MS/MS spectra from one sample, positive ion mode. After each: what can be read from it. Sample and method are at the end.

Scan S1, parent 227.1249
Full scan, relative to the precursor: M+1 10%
114.0663 (100, C4H8N3O+), 92.0015 (10, C4N2O+•), 99.2816 (8), 168.6395 (8), 66.4487 (7), 92.1154 (7), 59.6882 (7)
Result: The ion is C8H15N6O2+. A better scan would help confirm this. Confidence 0.96. tR 0.3 min. CE 53.

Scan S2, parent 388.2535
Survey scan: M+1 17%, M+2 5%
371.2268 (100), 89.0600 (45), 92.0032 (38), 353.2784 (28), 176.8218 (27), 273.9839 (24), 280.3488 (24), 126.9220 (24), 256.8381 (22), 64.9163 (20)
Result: Tentative composition C16H38NO9+. A better scan would help confirm this. Some main peaks are unassigned, so the spectrum may be mixed. tR 0.3 min. CE 53.

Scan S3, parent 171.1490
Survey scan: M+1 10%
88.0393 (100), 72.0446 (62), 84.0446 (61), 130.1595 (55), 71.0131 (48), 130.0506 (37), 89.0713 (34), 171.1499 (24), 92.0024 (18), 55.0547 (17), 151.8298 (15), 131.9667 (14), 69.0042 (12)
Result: The ion is C9H19N2O+. A better scan would help confirm this. Some main peaks are unassigned, so the spectrum may be mixed. tR 0.3 min. CE 53.

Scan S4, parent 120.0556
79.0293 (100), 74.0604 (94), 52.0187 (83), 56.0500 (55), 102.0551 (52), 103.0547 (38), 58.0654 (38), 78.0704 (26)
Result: The ion is C6H6N3+. A better scan would help confirm this. The spectrum may be mixed. tR 0.3 min. CE 53.

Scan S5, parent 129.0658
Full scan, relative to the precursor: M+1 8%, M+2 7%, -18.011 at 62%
88.0758 (100), 71.0129 (93, C3H3O2+ (loss of C2H6N2)), 88.0394 (81, C3H6NO2+ (loss of C2H3N)), 83.0607 (17, C4H7N2+ (loss of CH2O2)), 70.0290 (11, C3H4NO+ (loss of C2H5NO)), 92.0015 (8), 70.0653 (5, C4H8N+ (loss of CHNO2))
Result: The ion is C5H9N2O2+. Likely class: Carboxylic acids and derivatives. Confidence 1.00. tR 0.3 min. CE 53.

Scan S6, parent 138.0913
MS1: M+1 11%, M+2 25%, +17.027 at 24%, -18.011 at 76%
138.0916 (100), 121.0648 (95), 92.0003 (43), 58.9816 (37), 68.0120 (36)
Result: The ion is C8H12NO+. tR 0.3 min. CE 53.

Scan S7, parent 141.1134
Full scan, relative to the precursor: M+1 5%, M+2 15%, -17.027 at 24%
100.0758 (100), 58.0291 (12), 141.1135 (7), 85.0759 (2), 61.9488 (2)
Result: The ion is C6H13N4+. A better scan would help confirm this. tR 0.3 min. CE 53.

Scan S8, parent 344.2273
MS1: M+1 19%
327.2018 (100, C14H31O8+ (loss of NH3)), 92.0032 (92), 172.0731 (21), 69.9130 (21)
Result: Likely heptaethylene glycol, OCCOCCOCCOCCOCCOCCOCCO (C14H30O8, [M+NH4]+). A better scan would help confirm this. Confidence 0.81. tR 0.3 min. CE 53.
Ranked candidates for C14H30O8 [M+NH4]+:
  heptaethylene glycol, OCCOCCOCCOCCOCCOCCOCCO 0.81
  not listed 0.19

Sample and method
Sample origin: Mus musculus
MS platform: Thermo Q Exactive Orbitrap
Preparation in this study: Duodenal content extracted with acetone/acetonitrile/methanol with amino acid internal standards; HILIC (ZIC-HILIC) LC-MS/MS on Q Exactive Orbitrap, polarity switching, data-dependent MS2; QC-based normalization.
This injection: treatment: vehicle (saline); time: 4 h after injection; material: duodenum intestinal content; sample source: Intestinal content; chromatography: HILIC; Merck SeQuant ZIC-HILIC (150 x 2.1 mm, 5 µm)
Data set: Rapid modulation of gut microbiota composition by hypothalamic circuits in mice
